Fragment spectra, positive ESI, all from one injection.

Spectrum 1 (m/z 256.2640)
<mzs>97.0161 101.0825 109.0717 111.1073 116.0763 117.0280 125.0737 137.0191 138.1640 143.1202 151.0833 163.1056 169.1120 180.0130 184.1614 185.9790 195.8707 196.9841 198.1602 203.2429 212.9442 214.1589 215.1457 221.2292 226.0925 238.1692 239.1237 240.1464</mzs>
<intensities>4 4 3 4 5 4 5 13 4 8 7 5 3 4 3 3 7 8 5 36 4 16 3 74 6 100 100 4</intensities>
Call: Ion formula probably C16H34NO+. This scan alone may not settle the call. Retention time: 1668 s.

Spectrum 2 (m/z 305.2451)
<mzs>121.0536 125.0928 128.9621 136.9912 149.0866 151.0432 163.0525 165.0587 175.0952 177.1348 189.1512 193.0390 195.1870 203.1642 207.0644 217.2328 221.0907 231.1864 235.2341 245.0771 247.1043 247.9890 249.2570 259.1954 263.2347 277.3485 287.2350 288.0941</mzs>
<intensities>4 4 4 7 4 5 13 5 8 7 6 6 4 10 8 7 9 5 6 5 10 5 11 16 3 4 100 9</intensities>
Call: Ion formula probably C18H34NaO2+. Estimated probability 0.66. Retention time: 1697 s.
Peaks: 287.2350 = C18H32NaO+

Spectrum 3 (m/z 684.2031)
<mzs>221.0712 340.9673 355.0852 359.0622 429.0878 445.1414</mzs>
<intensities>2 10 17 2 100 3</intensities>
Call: Reads as siloxane background ion. This scan alone may not settle the call. Estimated probability 0.93. Retention time: 1709 s.

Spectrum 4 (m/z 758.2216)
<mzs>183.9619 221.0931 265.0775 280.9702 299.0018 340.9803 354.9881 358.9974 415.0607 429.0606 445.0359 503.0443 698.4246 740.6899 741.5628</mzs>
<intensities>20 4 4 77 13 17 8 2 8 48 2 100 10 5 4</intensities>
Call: Reads as siloxane background ion. This scan alone may not settle the call. Estimated probability 0.93. Retention time: 1693 s.

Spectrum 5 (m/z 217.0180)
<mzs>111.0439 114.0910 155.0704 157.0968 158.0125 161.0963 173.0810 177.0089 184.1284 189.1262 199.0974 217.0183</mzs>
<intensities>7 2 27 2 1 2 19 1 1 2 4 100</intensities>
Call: By mass alone: 111.0439 C6H7O2+. Retention time: 1691 s.

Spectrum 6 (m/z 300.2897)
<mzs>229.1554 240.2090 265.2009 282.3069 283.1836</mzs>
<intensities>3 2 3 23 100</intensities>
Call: The ion is C18H38NO2+. Some main peaks are unassigned, so the spectrum may be mixed. Retention time: 1684 s.

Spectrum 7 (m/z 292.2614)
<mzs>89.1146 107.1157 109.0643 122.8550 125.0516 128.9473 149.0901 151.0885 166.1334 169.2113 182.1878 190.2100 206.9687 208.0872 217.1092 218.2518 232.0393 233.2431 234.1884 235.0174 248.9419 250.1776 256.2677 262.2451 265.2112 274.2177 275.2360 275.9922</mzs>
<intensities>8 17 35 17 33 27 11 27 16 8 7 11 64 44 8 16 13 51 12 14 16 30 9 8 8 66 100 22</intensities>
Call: Precursor loses NH3 to 275.2360. Retention time: 1665 s.

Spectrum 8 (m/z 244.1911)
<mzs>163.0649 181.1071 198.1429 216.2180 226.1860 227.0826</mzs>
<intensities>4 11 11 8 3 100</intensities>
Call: The ion is C13H26NO3+. This scan alone may not settle the call. Some main peaks are unassigned, so the spectrum may be mixed. Retention time: 1666 s.

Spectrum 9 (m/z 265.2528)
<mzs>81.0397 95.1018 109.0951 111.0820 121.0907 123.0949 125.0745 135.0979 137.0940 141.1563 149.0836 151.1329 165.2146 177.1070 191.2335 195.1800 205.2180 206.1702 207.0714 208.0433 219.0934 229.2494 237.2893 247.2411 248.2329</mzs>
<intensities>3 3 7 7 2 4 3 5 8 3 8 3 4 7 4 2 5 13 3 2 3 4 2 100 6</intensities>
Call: Ion formula probably C18H33O+. Estimated probability 0.79. Retention time: 1705 s.
Peaks: 247.2411 = C18H31+

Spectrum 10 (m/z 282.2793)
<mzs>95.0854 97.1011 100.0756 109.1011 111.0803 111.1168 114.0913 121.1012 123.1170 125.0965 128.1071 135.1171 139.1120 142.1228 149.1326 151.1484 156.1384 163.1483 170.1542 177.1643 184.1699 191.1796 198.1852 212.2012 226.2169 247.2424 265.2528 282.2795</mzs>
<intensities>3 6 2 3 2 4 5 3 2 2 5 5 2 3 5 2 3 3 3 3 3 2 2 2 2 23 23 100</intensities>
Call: A weak lead: FA 18:1 amide, C18H35NO, [M+H]+. Estimated probability 0.56. Retention time: 1710 s.
Peaks: 282.2795 = precursor | 265.2528 = C18H33O+ | 247.2424 = C18H31+ | 226.2169 = C14H28NO+ | 212.2012 = C13H26NO+ | 198.1852 = C12H24NO+ | 184.1699 = C11H22NO+ | 170.1542 = C10H20NO+ | 156.1384 = C9H18NO+ | 151.1484 = C11H19+ | 149.1326 = C11H17+ | 142.1228 = C8H16NO+ | 139.1120 = C9H15O+ | 135.1171 = C10H15+ | 128.1071 = C7H14NO+ | 125.0965 = C8H13O+ | 123.1170 = C9H15+ | 121.1012 = C9H13+ | 114.0913 = C6H12NO+ | 111.1168 = C8H15+ | 111.0803 = C7H11O+ | 109.1011 = C8H13+ | 100.0756 = C5H10NO+ | 97.1011 = C7H13+ | 95.0854 = C7H11+

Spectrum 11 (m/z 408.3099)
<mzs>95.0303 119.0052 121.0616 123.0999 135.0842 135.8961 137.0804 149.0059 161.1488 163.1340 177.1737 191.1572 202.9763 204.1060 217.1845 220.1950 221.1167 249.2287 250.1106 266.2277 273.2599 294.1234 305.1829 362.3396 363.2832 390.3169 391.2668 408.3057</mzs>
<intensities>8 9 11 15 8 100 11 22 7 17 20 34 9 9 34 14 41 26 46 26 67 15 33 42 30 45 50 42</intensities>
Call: Ion formula probably C24H42NO4+. This scan alone may not settle the call. Some main peaks are unassigned, so the spectrum may be mixed. Retention time: 1669 s.

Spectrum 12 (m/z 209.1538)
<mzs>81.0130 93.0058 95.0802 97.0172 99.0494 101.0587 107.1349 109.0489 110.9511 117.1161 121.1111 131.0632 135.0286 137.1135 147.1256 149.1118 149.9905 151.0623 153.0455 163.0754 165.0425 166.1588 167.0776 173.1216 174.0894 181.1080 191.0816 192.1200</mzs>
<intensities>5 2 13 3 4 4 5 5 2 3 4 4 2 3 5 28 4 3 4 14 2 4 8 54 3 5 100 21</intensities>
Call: The ion is C13H21O2+. This scan alone may not settle the call. Some main peaks are unassigned, so the spectrum may be mixed. Retention time: 1688 s.

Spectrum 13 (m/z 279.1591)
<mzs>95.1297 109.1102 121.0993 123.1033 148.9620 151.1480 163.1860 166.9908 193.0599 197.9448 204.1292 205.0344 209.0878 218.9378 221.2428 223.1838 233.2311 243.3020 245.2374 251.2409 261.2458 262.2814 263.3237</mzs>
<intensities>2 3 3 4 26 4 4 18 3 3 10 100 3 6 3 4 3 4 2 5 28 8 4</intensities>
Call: The ion is C16H23O4+. This scan alone may not settle the call. Some main peaks are unassigned, so the spectrum may be mixed. Retention time: 1691 s.

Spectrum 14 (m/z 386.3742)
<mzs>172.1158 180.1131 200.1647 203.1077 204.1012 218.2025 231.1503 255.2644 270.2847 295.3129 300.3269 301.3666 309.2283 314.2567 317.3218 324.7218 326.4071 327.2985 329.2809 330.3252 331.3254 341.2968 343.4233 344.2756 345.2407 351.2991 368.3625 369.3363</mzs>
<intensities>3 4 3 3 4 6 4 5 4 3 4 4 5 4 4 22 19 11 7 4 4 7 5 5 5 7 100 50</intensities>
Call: Ion formula probably C22H48N3O2+. Retention time: 1683 s.

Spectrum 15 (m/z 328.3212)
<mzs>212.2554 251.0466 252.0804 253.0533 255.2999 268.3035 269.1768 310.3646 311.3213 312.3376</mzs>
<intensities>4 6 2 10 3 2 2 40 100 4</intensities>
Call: Ion formula probably C20H42NO2+. Retention time: 1670 s.

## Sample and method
Sample origin: Homo sapiens
Mass spectrometer: LTQ Orbitrap Velos
Preparation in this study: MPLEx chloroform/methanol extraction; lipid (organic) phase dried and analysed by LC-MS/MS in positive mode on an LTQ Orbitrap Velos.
Time: 0 hours
Material: Calu-3 2B4 cells
Method: lipidomics, positive mode
Treatment: MERS-CoV delta16 mutant infection
Study: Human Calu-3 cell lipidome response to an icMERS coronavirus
